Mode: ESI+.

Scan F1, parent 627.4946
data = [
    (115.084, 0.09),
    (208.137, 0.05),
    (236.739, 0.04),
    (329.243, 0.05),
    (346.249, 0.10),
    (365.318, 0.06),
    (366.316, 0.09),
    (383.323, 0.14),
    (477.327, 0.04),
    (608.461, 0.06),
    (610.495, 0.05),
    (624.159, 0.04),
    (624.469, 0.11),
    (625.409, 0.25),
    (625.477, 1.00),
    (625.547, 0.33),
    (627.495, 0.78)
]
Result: Best ion formula, uncertain: C40H67O5+. A better scan would help confirm this. Observed at 12.5 min.

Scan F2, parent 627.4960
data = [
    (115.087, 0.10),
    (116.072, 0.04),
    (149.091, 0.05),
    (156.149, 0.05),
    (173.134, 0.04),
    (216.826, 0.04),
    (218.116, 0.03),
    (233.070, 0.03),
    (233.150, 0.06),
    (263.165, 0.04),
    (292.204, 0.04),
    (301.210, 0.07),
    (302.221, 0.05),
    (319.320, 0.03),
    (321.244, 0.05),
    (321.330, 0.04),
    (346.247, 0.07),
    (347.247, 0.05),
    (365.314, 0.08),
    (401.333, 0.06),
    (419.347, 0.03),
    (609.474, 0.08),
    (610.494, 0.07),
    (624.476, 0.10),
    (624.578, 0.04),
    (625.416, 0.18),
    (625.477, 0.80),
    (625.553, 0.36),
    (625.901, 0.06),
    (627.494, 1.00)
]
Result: Best ion formula, uncertain: C40H67O5+. A better scan would help confirm this. Observed at 12.5 min.

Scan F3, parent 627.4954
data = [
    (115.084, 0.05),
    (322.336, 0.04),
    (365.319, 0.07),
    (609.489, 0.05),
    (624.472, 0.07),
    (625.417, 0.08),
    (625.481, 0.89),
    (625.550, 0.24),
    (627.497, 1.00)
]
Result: Best ion formula, uncertain: C38H68NaO5+. This ion alone may not settle the call. Observed at 12.5 min.

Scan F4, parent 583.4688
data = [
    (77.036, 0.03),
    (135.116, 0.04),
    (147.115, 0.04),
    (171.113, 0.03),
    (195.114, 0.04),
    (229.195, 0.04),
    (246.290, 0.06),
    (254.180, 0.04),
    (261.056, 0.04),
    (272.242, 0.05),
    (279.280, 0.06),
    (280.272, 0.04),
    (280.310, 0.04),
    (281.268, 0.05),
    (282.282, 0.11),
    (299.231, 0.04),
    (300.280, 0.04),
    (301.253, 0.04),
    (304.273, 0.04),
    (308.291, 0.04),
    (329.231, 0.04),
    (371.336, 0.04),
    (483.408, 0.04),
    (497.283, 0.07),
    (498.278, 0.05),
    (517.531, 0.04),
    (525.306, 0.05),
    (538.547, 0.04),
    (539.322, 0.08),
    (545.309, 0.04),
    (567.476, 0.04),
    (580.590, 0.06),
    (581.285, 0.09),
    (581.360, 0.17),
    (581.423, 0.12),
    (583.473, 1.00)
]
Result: Best ion formula, uncertain: C36H64NaO4+. This ion alone may not settle the call. Observed at 12.5 min.

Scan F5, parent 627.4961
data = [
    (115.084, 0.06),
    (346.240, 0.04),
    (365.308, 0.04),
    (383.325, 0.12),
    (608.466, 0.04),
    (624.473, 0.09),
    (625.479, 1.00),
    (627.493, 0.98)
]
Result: Best ion formula, uncertain: C38H68NaO5+. This ion alone may not settle the call. Observed at 12.6 min.

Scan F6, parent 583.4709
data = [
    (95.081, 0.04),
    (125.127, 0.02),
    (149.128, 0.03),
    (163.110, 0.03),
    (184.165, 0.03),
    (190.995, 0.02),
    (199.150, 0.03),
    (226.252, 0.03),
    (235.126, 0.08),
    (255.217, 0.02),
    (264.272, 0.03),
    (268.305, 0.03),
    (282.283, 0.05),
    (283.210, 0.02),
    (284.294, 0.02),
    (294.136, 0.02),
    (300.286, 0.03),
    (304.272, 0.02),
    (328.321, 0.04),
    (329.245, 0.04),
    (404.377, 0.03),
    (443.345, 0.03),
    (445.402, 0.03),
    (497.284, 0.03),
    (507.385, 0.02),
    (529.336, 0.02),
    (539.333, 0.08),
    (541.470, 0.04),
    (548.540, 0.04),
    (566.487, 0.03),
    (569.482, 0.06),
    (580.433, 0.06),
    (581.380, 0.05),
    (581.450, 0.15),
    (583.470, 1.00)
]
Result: Best ion formula, uncertain: C36H64NaO4+. This ion alone may not settle the call. Observed at 12.6 min.

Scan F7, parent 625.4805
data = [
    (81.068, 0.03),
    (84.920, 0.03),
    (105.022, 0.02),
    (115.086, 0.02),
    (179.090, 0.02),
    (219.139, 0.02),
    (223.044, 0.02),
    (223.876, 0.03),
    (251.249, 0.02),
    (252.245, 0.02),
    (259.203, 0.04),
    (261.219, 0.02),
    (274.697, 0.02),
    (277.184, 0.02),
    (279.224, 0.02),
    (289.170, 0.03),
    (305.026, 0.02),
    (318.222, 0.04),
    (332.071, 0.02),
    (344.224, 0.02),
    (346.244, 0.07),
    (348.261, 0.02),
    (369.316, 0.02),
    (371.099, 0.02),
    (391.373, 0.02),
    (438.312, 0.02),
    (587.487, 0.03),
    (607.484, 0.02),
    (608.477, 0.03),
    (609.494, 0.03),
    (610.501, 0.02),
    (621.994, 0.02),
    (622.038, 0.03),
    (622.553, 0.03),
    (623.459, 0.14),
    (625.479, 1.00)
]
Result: Best ion formula, uncertain: C38H66NaO5+. This ion alone may not settle the call. Observed at 12.6 min.

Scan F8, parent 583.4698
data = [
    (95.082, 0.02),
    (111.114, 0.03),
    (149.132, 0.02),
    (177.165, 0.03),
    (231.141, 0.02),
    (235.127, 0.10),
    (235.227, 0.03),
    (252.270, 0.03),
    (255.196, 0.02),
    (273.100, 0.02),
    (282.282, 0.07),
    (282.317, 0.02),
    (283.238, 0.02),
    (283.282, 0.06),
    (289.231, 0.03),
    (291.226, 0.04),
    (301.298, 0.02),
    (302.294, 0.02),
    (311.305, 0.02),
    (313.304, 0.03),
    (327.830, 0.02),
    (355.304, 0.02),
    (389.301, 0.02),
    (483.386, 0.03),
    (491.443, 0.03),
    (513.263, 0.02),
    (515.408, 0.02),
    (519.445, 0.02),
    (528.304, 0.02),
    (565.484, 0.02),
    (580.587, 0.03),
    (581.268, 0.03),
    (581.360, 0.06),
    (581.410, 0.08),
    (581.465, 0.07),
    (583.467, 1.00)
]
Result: Best ion formula, uncertain: C36H64NaO4+. This ion alone may not settle the call. Observed at 12.6 min.

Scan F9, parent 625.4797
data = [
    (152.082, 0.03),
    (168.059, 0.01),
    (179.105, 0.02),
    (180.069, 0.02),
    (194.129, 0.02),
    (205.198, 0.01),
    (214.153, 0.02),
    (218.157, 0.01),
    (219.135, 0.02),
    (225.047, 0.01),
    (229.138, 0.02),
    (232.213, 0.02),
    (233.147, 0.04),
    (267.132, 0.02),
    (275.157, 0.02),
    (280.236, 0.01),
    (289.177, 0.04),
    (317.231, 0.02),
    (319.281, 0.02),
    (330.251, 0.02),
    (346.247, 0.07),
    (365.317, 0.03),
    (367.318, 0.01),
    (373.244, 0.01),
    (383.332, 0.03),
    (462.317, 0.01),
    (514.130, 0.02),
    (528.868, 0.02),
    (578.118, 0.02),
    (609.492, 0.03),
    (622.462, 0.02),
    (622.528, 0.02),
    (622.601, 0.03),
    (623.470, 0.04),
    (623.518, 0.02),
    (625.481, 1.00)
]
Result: Composition C38H66NaO5+; not identified further. This ion alone may not settle the call. Observed at 12.6 min.

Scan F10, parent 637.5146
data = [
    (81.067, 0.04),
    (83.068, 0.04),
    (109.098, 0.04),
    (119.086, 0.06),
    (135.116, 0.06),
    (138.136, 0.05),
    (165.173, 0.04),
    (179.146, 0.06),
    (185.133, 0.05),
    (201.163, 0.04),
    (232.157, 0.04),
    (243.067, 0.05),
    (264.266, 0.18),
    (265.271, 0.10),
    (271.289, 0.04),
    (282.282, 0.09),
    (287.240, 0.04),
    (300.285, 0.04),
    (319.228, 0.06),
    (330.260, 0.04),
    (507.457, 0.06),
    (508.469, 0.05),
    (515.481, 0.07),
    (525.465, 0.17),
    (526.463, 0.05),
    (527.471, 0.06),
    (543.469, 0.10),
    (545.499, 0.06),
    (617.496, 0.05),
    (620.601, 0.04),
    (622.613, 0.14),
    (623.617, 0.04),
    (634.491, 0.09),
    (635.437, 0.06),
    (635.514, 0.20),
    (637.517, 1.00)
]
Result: Best ion formula, uncertain: C40H70NaO4+. This ion alone may not settle the call. Observed at 12.6 min.

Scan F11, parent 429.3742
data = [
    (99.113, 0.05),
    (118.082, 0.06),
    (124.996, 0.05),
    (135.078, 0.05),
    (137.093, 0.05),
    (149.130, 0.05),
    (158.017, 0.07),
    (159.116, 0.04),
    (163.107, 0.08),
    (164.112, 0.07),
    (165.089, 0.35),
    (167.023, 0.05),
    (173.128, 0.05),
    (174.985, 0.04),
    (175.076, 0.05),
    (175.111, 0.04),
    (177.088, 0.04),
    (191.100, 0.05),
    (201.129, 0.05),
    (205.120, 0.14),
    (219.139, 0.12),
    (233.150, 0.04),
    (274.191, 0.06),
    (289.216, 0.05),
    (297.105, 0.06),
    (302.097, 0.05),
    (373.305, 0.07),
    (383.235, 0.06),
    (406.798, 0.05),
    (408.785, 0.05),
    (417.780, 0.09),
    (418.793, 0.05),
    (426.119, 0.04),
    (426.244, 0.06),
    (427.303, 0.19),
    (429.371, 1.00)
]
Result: Composition C29H49O2+; not identified further. A better scan would help confirm this. Observed at 12.8 min.

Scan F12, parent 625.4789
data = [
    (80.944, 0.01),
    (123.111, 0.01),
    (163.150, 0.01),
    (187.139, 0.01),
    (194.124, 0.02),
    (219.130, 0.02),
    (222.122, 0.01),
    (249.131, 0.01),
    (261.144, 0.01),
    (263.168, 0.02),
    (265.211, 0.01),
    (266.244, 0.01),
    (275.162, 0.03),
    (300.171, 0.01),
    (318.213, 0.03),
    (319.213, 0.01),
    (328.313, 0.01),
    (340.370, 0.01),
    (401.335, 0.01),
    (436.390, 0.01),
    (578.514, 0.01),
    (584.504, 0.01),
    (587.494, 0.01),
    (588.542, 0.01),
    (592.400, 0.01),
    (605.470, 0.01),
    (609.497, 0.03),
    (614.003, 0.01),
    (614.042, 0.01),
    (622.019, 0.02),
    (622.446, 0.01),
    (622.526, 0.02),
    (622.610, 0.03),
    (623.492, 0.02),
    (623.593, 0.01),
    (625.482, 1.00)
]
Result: Composition C38H66NaO5+; not identified further. This ion alone may not settle the call. Observed at 12.8 min.

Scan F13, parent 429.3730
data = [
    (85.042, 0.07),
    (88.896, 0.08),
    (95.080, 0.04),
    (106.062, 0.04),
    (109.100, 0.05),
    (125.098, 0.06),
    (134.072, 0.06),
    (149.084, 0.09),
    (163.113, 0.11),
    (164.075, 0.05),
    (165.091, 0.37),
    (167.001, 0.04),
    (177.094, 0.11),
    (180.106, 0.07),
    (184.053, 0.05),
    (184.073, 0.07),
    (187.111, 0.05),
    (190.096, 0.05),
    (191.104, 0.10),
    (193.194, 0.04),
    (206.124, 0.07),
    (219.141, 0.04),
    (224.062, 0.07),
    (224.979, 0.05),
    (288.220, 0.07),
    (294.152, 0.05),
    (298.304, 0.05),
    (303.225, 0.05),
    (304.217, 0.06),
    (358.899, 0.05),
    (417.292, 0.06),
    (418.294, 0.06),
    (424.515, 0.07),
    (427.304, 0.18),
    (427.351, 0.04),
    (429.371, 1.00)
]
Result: Best ion formula, uncertain: C29H49O2+. Observed at 12.8 min.

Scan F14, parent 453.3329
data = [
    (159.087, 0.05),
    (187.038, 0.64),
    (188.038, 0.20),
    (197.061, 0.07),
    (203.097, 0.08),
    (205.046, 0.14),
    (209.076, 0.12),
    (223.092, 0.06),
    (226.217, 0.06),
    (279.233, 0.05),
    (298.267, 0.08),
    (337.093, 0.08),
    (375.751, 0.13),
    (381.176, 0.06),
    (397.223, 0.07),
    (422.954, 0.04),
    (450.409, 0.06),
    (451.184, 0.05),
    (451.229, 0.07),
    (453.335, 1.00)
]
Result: Best ion formula, uncertain: C30H45O3+. A better scan would help confirm this. Observed at 12.9 min.

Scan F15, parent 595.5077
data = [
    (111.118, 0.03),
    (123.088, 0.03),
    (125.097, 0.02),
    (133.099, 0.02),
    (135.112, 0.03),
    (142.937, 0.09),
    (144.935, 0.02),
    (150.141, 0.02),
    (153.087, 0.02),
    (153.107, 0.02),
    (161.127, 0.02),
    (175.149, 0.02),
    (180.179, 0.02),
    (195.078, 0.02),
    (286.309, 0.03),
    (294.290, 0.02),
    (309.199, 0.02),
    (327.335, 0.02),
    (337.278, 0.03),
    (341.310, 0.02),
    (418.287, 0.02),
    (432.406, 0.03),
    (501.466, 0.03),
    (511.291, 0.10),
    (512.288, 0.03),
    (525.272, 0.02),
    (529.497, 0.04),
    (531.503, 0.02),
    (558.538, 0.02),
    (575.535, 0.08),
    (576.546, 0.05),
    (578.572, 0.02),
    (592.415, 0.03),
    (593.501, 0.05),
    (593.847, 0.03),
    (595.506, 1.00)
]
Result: Best ion formula, uncertain: C40H67O3+. Observed at 12.9 min.

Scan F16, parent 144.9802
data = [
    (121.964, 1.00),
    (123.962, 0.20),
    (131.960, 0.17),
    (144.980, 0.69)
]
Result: Reads as inorganic or metal-containing ion. (p = 0.80). Observed at 13.0 min.

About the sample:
Species: Mus musculus
Mass spectrometer: maXis
Sample: health: NASH, HCC, no IgA; time: 11 months; material: feces; antibiotics: none; method: reverse phase C18, ESI positive, maXis Impact HD; extract: ethanol-water (9:1); genotype: Iga knockout; strain: C57Bl/6; treatment: high-fat diet
Study: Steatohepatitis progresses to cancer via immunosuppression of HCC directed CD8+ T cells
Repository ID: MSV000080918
